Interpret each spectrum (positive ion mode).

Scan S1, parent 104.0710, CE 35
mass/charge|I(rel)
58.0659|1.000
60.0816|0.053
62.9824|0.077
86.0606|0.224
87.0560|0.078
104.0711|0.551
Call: Likely formula C4H9NO2 ([M+H]+, ion C4H10NO2+). (p = 0.79). RT 15.2 min.
Assigned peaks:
- m/z 58.0659 C3H8N+ (CH2O2 lost)
- m/z 60.0816 C3H10N+ (CO2 lost)
- m/z 86.0606 C4H8NO+ (H2O lost)
- m/z 104.0711 C4H10NO2+ (precursor)

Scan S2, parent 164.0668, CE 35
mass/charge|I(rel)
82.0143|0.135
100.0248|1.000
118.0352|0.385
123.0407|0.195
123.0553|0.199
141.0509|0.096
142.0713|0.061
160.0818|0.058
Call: Probably not a sample metabolite as such: magnesium adduct ion, MgC6H10N3O+. (p = 0.56). RT 15.9 min.

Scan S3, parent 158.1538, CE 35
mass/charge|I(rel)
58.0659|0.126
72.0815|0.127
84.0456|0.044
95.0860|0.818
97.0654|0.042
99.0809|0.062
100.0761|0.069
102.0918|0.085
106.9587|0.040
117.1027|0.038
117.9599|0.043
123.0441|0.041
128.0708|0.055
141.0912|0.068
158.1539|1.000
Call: Likely formula C9H19NO ([M+H]+, ion C9H20NO+). (p = 0.72) The spectrum may be mixed. RT 15.4 min.
Assigned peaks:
- m/z 58.0659 C3H8N+
- m/z 72.0815 C4H10N+ (C5H10O lost)
- m/z 95.0860 C7H11+ (C2H9NO lost)
- m/z 99.0809 C6H11O+ (C3H9N lost)
- m/z 100.0761 C5H10NO+ (C4H10 lost)
- m/z 102.0918 C5H12NO+ (C4H8 lost)
- m/z 158.1539 C9H20NO+ (precursor)

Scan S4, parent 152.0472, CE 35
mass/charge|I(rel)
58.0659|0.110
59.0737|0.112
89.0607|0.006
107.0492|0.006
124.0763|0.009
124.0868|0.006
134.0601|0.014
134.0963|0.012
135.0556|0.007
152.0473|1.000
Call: Ion formula probably C6H11KNO+. Another ion of the same compound would help confirm this. (p = 0.86). RT 15.0 min.
Assigned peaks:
- m/z 58.0659 C3H8N+ (C3H3KO lost)
- m/z 152.0473 C6H11KNO+ (precursor)

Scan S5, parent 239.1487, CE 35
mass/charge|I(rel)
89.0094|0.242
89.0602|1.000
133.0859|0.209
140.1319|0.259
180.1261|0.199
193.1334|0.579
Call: Likely pentaethylene glycol, OCCOCCOCCOCCOCCO or a close isomer (C10H22O6, [M+H]+). Much of the strong signal is not assigned to this ion. The spectrum may be mixed. RT 15.1 min.

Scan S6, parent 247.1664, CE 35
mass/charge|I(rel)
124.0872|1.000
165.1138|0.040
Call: Ion formula probably C12H19N6+. (p = 0.74). RT 15.6 min.
Assigned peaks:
- m/z 124.0872 C6H10N3+
- m/z 165.1138 C8H13N4+ (C4H6N2 lost)

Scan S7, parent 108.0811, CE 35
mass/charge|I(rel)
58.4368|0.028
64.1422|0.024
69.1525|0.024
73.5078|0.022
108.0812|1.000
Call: Ion formula probably C7H10N+. Another ion of the same compound would help confirm this. RT 15.4 min.

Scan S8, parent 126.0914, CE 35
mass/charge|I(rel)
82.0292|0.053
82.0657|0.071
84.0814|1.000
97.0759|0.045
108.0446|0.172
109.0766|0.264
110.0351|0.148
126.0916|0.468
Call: Ion formula probably C7H12NO+. (p = 0.85) The spectrum may be mixed. RT 16.3 min.
Assigned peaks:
- m/z 82.0292 C4H4NO+ (C3H8 lost)
- m/z 82.0657 C5H8N+ (C2H4O lost)
- m/z 84.0814 C5H10N+ (C2H2O lost)
- m/z 126.0916 C7H12NO+ (precursor)

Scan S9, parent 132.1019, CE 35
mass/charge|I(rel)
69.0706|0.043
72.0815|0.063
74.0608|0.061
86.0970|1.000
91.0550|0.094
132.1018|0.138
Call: Tentatively Leucine, CC(C)CC(N)C(=O)O or a related isomer (C6H13NO2, [M+H]+). Class: Carboxylic acids and derivatives. (p = 0.54). RT 15.7 min.
Candidates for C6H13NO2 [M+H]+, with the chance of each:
- Leucine, CC(C)CC(N)C(=O)O: 0.27
- Isoleucine, CCC(C)C(N)C(=O)O: 0.09
- none of these: 0.64
Assigned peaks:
- m/z 69.0706 C5H9+ (CH5NO2 lost)
- m/z 72.0815 C4H10N+ (C2H4O2 lost)
- m/z 74.0608 C3H8NO+ (C3H6O lost)
- m/z 86.0970 C5H12N+ (CH2O2 lost)
- m/z 132.1018 C6H14NO2+ (precursor)

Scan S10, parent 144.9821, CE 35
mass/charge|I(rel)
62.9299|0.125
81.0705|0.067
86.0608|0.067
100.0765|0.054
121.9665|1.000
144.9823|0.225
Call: Reads as inorganic or metal-containing ion. (p = 0.80) The spectrum may be mixed. RT 15.8 min.

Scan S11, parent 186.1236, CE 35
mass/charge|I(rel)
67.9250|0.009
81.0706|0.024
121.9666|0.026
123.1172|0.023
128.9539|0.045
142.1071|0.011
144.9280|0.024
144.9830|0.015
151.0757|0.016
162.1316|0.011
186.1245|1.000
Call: Small ions: 123.1172 C9H15+, 81.0706 C6H9+. RT 15.6 min.

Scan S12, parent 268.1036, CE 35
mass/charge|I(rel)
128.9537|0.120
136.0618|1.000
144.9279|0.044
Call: Tentatively Adenosine, Nc1ncnc2c1ncn2C1OC(CO)C(O)C1O or a related isomer (C10H13N5O4, [M+H]+). (p = 0.59). RT 15.6 min.
Candidates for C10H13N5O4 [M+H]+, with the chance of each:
- Adenosine, Nc1ncnc2c1ncn2C1OC(CO)C(O)C1O: 0.24
- none of these: 0.76

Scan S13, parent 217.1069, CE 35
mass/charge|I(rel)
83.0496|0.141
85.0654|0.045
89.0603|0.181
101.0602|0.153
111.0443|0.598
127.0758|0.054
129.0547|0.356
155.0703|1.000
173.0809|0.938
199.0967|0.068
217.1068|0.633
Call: Tentatively Lactone G (AA-DEG), O=C1CCCCC(=O)OCCOCCO1 (C10H16O5, [M+H]+). (p = 0.62). RT 15.9 min.
Candidates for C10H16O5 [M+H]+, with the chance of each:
- Lactone G (AA-DEG), O=C1CCCCC(=O)OCCOCCO1: 0.62
- none of these: 0.38
Assigned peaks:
- m/z 83.0496 C5H7O+
- m/z 85.0654 C5H9O+
- m/z 89.0603 C4H9O2+
- m/z 101.0602 C5H9O2+
- m/z 111.0443 C6H7O2+
- m/z 127.0758 C7H11O2+ (C3H6O3 lost)
- m/z 129.0547 C6H9O3+ (C4H8O2 lost)
- m/z 155.0703 C8H11O3+ (C2H6O2 lost)
- m/z 173.0809 C8H13O4+ (C2H4O lost)
- m/z 199.0967 C10H15O4+ (H2O lost)
- m/z 217.1068 C10H17O5+ (precursor)

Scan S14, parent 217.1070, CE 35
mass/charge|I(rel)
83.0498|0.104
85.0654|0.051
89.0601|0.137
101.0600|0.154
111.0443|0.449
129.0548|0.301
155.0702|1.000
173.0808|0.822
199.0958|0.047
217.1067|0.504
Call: Tentatively Lactone G (AA-DEG), O=C1CCCCC(=O)OCCOCCO1 (C10H16O5, [M+H]+). (p = 0.62). RT 15.1 min.
Candidates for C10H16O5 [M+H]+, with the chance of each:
- Lactone G (AA-DEG), O=C1CCCCC(=O)OCCOCCO1: 0.62
- none of these: 0.38
Assigned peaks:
- m/z 83.0498 C5H7O+
- m/z 85.0654 C5H9O+
- m/z 89.0601 C4H9O2+
- m/z 101.0600 C5H9O2+
- m/z 111.0443 C6H7O2+
- m/z 129.0548 C6H9O3+ (C4H8O2 lost)
- m/z 155.0702 C8H11O3+ (C2H6O2 lost)
- m/z 173.0808 C8H13O4+ (C2H4O lost)
- m/z 217.1067 C10H17O5+ (precursor)

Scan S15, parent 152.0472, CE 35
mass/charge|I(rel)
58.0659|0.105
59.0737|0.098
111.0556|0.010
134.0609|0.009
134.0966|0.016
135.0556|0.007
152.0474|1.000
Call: Likely formula C6H11NO ([M+K]+, ion C6H11KNO+). Another ion of the same compound would help confirm this. (p = 0.75). RT 15.8 min.
Assigned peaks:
- m/z 58.0659 C3H8N+ (C3H3KO lost)
- m/z 152.0474 C6H11KNO+ (precursor)

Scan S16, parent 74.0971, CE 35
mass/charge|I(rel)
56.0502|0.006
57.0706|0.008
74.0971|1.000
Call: Ion formula probably C4H12N+. Class: Organonitrogen compounds. (p = 0.86). RT 15.5 min.
Assigned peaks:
- m/z 57.0706 C4H9+ (NH3 lost)
- m/z 74.0971 C4H12N+ (precursor)

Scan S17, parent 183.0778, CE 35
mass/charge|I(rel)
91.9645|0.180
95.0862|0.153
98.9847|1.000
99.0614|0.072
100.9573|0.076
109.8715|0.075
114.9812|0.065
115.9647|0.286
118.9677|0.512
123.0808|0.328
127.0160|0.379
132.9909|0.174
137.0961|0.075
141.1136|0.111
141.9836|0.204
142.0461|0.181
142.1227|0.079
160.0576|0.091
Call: Tentatively Triethyl phosphate, CCOP(=O)(OCC)OCC or a related isomer (C6H15O4P, [M+H]+). Much of the strong signal is not assigned to this ion. The spectrum may be mixed. RT 15.1 min.

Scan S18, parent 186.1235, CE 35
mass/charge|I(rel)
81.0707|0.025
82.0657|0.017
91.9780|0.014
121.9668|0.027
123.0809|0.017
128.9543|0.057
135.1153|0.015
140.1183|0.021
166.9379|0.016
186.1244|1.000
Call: Losses from the precursor: CH2O2 to 140.1183. Small ions: 82.0657 C5H8N+, 81.0707 C6H9+. RT 14.8 min.

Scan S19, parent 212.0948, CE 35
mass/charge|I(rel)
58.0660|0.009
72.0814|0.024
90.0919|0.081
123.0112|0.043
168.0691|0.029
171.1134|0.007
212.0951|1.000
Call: Ion formula C7H18NO4S+; adduct and structure open. Class: Organic sulfonic acids and derivatives. (p = 1.00). RT 15.7 min.
Candidates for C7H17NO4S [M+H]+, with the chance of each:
- C[N+](C)(CCO)CCCS(=O)(=O)[O-]: 0.30
- none of these: 0.70
Assigned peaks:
- m/z 58.0660 C3H8N+
- m/z 72.0814 C4H10N+
- m/z 90.0919 C4H12NO+
- m/z 123.0112 C3H7O3S+ (C4H11NO lost)
- m/z 168.0691 C5H14NO3S+ (C2H4O lost)
- m/z 212.0951 C7H18NO4S+ (precursor)

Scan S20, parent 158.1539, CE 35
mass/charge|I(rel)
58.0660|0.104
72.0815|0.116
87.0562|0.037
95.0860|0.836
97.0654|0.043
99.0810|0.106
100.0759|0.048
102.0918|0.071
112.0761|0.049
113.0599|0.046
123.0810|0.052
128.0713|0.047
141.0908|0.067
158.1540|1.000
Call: Likely formula C9H19NO ([M+H]+, ion C9H20NO+). (p = 0.72) The spectrum may be mixed. RT 16.1 min.
Assigned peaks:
- m/z 58.0660 C3H8N+
- m/z 72.0815 C4H10N+ (C5H10O lost)
- m/z 95.0860 C7H11+ (C2H9NO lost)
- m/z 99.0810 C6H11O+ (C3H9N lost)
- m/z 100.0759 C5H10NO+ (C4H10 lost)
- m/z 102.0918 C5H12NO+ (C4H8 lost)
- m/z 158.1540 C9H20NO+ (precursor)

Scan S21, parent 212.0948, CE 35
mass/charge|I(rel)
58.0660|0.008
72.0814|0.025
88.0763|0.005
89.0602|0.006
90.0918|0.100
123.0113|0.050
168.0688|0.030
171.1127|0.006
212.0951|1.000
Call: Ion formula C7H18NO4S+; adduct and structure open. Class: Organic sulfonic acids and derivatives. (p = 1.00). RT 16.0 min.
Candidates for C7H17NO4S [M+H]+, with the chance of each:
- C[N+](C)(CCO)CCCS(=O)(=O)[O-]: 0.30
- none of these: 0.70
Assigned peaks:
- m/z 58.0660 C3H8N+
- m/z 72.0814 C4H10N+
- m/z 88.0763 C4H10NO+
- m/z 89.0602 C4H9O2+
- m/z 90.0918 C4H12NO+
- m/z 123.0113 C3H7O3S+ (C4H11NO lost)
- m/z 168.0688 C5H14NO3S+ (C2H4O lost)
- m/z 212.0951 C7H18NO4S+ (precursor)

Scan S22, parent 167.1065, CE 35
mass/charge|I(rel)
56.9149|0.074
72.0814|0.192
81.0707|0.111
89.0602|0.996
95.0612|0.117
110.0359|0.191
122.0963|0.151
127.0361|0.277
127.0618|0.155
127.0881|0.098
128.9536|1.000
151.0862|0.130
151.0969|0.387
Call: Losses from the precursor: C6H6 to 89.0602. Small ions: 127.0881 C6H11N2O+, 95.0612 C5H7N2+, 89.0602 C4H9O2+, 81.0707 C6H9+, 72.0814 C4H10N+. The spectrum may be mixed. RT 15.8 min.

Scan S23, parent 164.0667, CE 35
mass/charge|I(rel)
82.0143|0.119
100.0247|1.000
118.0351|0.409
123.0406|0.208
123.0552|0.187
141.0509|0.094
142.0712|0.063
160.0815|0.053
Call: Probably not a sample metabolite as such: magnesium adduct ion, MgC6H10N3O+. (p = 0.56). RT 15.1 min.

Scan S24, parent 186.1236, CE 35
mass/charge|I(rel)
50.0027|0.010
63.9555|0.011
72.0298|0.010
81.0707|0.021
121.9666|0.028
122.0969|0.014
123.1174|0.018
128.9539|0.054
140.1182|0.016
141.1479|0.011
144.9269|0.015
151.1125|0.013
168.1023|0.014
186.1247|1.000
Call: Losses from the precursor: CH2O2 to 140.1182. Small ions: 81.0707 C6H9+. RT 15.9 min.

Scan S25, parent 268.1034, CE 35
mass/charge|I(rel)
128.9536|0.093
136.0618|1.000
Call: Tentatively Adenosine, Nc1ncnc2c1ncn2C1OC(CO)C(O)C1O or a related isomer (C10H13N5O4, [M+H]+). (p = 0.59). RT 16.0 min.
Candidates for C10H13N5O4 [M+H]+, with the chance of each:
- Adenosine, Nc1ncnc2c1ncn2C1OC(CO)C(O)C1O: 0.24
- none of these: 0.76

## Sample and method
Run details: a blank or control run
MassIVE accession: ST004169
